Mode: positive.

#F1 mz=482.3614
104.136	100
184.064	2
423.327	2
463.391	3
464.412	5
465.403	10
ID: Ion formula C24H53NO6P+; adduct and structure open. A better scan would help confirm this. Some main peaks are unassigned, so the spectrum may be mixed. RT 494 s.

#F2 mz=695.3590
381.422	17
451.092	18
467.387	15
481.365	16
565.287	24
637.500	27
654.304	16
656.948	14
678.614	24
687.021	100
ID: Ion formula probably C35H57N2O8P2+. This ion alone may not settle the call. RT 485 s.

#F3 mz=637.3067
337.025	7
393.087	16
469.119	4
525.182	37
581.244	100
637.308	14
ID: Precursor loses C4H8 to 581.244. Candidate ion formulas, none certain: C29H49O15+ (92% of fragment height). If right, neutral C29H48O15, [M+H]+. If C29H49O15+: assigned ions: 581.244 C25H41O15+, 525.182 C21H33O15+, 469.119 C17H25O15+, 393.087 C11H21O15+, 337.025 C7H13O15+. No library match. RT 500 s.

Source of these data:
Instrument: LTQ Velos ETD
Run type: pooled QC
Method: LC-MS/MS lipidomics positive mode
Study: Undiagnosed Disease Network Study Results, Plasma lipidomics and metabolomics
